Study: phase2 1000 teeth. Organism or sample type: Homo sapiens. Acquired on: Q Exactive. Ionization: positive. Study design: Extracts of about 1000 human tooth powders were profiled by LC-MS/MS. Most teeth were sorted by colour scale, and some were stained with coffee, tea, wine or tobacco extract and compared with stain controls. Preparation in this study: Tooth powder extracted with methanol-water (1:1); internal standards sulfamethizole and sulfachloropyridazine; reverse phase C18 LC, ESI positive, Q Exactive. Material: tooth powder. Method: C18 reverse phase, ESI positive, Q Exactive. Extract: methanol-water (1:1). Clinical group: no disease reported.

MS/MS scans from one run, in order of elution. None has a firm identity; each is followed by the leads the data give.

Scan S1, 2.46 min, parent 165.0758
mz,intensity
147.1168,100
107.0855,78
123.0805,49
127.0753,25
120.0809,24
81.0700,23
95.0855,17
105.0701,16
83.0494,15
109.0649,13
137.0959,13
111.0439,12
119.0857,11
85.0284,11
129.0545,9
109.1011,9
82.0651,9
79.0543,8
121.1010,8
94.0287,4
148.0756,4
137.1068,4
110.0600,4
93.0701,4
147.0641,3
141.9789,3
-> Precursor loses 3 H2O to 111.0439. Low-mass fragments fit 127.0753 C7H11O2+, 95.0855 C7H11+, 82.0651 C5H8N+.

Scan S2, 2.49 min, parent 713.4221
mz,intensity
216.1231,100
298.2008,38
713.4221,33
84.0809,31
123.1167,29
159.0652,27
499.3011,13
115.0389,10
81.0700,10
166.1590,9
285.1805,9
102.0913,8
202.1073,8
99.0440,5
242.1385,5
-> Ion formula probably C36H61N2O12+. Confidence 0.67.
Peak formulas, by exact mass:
m/z 81.0700 C6H9+
m/z 84.0809 C5H10N+
m/z 99.0440 C5H7O2+
m/z 102.0913 C5H12NO+
m/z 115.0389 C5H7O3+
m/z 123.1167 C9H15+
m/z 159.0652 C7H11O4+
m/z 166.1590 C11H20N+
m/z 202.1073 C9H16NO4+
m/z 216.1231 C10H18NO4+
m/z 242.1385 C12H20NO4+
m/z 285.1805 C14H25N2O4+
m/z 298.2008 C16H28NO4+
m/z 499.3011 C25H43N2O8+
m/z 713.4221 C36H61N2O12+ precursor

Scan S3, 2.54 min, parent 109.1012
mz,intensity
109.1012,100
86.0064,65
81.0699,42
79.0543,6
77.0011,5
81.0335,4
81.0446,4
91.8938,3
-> Composition C8H13+; not identified further. A better scan would help confirm this.

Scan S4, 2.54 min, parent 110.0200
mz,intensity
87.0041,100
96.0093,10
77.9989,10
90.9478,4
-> Likely magnesium adduct ion: MgC2H4N3O+. A better scan would help confirm this. Confidence 0.90.

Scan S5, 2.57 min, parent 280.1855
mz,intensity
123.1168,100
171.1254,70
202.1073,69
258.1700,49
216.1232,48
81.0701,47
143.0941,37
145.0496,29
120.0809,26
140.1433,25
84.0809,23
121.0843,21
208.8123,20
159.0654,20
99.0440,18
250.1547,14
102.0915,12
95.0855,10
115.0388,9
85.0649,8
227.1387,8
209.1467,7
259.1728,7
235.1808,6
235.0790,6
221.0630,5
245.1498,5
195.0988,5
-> Low-mass fragments fit 140.1433 C9H18N+, 123.1168 C9H15+, 120.0809 C8H10N+, 102.0915 C5H12NO+, 95.0855 C7H11+, 85.0649 C5H9O+, 84.0809 C5H10N+, 81.0701 C6H9+. Possible markers: 120.0809 (phenylalanine immonium), 84.0809 (lysine or pipecolate immonium).

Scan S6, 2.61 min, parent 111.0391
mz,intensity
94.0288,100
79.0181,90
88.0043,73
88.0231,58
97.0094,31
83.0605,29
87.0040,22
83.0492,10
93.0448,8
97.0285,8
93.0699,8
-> Unassigned.

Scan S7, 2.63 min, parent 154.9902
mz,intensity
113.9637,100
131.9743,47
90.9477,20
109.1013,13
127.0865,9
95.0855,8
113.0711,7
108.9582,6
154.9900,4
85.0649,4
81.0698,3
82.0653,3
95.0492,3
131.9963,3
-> Likely inorganic or metal-containing ion. Confidence 0.80.

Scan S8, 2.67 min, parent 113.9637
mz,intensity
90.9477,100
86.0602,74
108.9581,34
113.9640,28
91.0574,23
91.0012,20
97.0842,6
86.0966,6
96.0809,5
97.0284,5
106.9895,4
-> No annotation.
